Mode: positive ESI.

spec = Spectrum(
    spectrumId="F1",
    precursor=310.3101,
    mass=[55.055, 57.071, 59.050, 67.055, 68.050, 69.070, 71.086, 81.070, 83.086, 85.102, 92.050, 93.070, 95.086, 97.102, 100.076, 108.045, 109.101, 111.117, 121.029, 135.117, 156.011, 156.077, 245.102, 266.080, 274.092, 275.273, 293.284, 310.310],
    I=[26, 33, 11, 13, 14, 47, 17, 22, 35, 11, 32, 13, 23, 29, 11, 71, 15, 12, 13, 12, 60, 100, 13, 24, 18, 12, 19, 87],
    label=["C4H7+", "C4H9+", "C3H7O+", "C5H7+", "", "C5H9+", "C5H11+", "C6H9+", "C6H11+", "C6H13+", "", "C7H9+", "C7H11+", "C7H13+", "", "", "C8H13+", "C8H15+", "", "C10H15+", "", "", "", "", "", "C20H35+", "C20H37O+", "precursor"]
)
The ion is C20H40NO+. This scan alone may not settle the call. Observed at 3.4 min.

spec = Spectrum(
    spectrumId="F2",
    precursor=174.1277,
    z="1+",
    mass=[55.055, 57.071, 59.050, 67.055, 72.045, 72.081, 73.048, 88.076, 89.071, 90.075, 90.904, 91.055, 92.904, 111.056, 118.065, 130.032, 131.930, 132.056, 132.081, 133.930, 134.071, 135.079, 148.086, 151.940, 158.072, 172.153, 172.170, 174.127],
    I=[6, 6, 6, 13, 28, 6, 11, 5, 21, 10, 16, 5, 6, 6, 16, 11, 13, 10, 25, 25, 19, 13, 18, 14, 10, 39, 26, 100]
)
Best ion formula, uncertain: C12H16N+. Observed at 3.4 min.

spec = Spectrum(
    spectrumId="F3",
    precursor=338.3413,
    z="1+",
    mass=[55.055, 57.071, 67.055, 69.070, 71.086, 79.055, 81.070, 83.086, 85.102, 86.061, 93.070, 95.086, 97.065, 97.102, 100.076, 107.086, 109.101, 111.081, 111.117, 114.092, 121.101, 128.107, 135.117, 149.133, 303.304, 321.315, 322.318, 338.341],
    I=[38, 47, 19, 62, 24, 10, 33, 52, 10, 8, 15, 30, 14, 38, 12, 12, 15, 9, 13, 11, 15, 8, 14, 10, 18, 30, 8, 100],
    label=["C4H7+", "C4H9+", "C5H7+", "C5H9+", "C5H11+", "C6H7+", "C6H9+", "C6H11+", "C6H13+", "C4H8NO+", "C7H9+", "C7H11+", "C6H9O+", "C7H13+", "C5H10NO+", "C8H11+", "C8H13+", "C7H11O+", "C8H15+", "C6H12NO+", "C9H13+", "C7H14NO+", "C10H15+", "C11H17+", "C22H39+", "C22H41O+", "", "precursor"]
)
A weak lead: FA 22:1 amide, C22H43NO, [M+H]+. Observed at 3.4 min.

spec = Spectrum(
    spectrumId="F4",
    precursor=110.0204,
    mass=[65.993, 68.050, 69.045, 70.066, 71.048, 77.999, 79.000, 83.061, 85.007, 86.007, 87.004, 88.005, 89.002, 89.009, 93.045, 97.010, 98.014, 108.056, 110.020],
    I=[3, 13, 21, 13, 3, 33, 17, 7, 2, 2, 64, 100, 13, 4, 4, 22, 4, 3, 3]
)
Likely magnesium adduct ion: MgC2H4N3O+. This scan alone may not settle the call. Observed at 3.4 min.

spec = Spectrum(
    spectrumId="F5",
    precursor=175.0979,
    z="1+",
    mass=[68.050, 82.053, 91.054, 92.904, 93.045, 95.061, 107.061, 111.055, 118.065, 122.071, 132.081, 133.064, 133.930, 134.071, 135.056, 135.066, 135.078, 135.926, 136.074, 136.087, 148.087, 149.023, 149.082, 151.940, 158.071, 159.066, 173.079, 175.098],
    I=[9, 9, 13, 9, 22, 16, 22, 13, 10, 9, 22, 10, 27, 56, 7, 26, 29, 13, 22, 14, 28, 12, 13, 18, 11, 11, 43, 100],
    label=["C4H6N+", "", "C7H7+", "", "C5H5N2+", "C5H7N2+", "C6H7N2+", "", "C8H8N+", "C6H8N3+", "", "C7H7N3+•", "", "C7H8N3+", "", "C6H7N4+", "C7H9N3+•", "", "C6H8N4+•", "C7H10N3+", "C8H10N3+", "", "C7H9N4+", "", "C9H8N3+", "C8H7N4+", "", "precursor"]
)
The ion is C9H11N4+. This scan alone may not settle the call. Observed at 3.5 min.

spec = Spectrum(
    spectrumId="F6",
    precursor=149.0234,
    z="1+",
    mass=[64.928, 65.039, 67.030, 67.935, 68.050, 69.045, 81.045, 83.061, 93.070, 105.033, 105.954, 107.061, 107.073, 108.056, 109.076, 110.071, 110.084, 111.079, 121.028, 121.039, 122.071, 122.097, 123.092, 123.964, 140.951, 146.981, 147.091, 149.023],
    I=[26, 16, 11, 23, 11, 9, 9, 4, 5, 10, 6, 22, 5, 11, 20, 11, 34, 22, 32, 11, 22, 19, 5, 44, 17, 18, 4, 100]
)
The ion is C8H5O3+. This scan alone may not settle the call. Observed at 3.4 min.

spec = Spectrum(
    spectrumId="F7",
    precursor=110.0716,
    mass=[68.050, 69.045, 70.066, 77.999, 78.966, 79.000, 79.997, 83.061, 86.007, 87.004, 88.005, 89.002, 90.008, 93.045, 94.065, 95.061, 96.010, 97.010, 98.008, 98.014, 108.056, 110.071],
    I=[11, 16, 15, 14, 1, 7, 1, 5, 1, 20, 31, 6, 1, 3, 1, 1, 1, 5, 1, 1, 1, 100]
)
The ion is C5H8N3+. This scan alone may not settle the call. Observed at 3.5 min.

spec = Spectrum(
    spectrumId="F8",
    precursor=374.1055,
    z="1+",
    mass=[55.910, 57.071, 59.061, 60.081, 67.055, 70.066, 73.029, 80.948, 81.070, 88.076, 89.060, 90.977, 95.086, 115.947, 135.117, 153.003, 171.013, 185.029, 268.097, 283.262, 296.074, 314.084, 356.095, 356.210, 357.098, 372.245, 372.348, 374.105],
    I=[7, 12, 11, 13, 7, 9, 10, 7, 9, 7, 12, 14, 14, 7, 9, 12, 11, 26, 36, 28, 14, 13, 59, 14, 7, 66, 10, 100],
    label=["", "C4H9+", "", "C3H10N+", "C5H7+", "C4H8N+", "C3H5O2+", "", "C6H9+", "C4H10NO+", "C4H9O2+", "", "C7H11+", "", "C10H15+", "C3H5O7+", "C3H7O8+", "C4H9O8+", "", "", "C11H15NNaO7+", "C11H17NNaO8+", "C13H19NNaO9+", "", "", "", "", "precursor"]
)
Ion C13H21NNaO10+, likely [M+Na]+ of C13H21NO10; structure open. Another ion of the same compound would help confirm this. Observed at 3.5 min.

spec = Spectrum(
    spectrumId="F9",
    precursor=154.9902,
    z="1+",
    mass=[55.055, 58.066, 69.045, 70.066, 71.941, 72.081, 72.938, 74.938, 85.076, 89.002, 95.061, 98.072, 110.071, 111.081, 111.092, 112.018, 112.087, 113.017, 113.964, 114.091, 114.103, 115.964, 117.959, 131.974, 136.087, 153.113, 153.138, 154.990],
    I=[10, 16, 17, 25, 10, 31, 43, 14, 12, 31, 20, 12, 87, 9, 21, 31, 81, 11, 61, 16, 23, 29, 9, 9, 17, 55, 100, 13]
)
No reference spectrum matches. No confident formula. Observed at 3.4 min.

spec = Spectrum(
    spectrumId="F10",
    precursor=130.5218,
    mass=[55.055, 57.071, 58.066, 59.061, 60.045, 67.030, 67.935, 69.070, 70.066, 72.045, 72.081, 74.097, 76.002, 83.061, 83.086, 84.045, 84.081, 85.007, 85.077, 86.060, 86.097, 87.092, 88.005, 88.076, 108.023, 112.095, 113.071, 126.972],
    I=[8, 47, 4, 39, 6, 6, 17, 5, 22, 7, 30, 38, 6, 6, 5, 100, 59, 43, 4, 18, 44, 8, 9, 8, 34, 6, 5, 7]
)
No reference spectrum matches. No confident formula. Observed at 3.3 min.

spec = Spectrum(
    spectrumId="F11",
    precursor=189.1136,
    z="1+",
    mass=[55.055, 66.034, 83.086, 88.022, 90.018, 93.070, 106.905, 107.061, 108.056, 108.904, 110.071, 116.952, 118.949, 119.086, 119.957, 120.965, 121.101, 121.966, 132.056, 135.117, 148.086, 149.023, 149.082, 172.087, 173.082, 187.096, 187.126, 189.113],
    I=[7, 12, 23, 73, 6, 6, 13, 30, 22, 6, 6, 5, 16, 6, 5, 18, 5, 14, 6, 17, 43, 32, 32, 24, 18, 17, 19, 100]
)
Best ion formula, uncertain: C10H13N4+. Another ion of the same compound would help confirm this. Observed at 3.4 min.

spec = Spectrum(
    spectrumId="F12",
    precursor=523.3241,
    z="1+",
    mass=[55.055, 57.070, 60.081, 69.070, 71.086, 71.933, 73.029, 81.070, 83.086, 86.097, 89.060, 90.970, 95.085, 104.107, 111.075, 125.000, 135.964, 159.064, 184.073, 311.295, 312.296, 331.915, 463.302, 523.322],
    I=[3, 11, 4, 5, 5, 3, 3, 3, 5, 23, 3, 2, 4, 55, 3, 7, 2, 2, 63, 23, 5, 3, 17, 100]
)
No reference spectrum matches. No confident formula. Small ions: 104.107 C5H14NO+, 95.085 C7H11+, 89.060 C4H9O2+, 86.097 C5H12N+, 83.086 C6H11+, 71.086 C5H11+. Observed at 3.3 min.

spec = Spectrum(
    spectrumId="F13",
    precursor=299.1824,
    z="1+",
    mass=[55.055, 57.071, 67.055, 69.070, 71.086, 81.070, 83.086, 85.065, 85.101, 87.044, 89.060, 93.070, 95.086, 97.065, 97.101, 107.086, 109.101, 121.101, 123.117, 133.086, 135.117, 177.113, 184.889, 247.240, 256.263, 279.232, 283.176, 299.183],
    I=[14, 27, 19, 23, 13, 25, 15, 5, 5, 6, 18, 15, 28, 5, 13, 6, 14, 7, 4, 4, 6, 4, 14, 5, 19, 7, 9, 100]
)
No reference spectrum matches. No confident formula. Small ions: 135.117 C10H15+, 133.086 C6H13O3+, 123.117 C9H15+, 121.101 C9H13+, 109.101 C8H13+, 107.086 C8H11+, 97.101 C7H13+, 97.065 C6H9O+, 95.086 C7H11+, 93.070 C7H9+, 89.060 C4H9O2+, 87.044 C4H7O2+, 85.101 C6H13+, 85.065 C5H9O+, 83.086 C6H11+, 81.070 C6H9+, 69.070 C5H9+. Observed at 3.5 min.

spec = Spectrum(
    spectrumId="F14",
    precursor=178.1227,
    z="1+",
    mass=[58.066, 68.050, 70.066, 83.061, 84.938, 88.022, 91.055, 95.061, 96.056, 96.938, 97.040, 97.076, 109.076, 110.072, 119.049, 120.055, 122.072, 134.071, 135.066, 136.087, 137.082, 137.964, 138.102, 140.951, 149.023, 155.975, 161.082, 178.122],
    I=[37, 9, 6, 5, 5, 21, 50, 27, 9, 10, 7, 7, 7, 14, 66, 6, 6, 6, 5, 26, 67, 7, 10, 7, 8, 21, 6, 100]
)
The ion is C11H16NO+. Observed at 3.5 min.

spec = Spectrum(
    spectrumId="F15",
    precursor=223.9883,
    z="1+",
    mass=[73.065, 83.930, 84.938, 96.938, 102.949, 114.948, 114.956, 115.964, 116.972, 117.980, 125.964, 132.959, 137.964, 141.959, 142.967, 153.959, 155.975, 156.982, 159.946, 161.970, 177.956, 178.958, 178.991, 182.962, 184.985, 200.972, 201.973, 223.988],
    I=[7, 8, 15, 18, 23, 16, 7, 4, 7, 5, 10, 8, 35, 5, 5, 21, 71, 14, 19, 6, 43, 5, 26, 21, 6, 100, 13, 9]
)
Reads as inorganic or metal-containing ion. Observed at 3.5 min.

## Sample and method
Species: Mus musculus
Instrument: Q Exactive
Run type: standard
Method: C8 column, positive mode, Q Exactive
Data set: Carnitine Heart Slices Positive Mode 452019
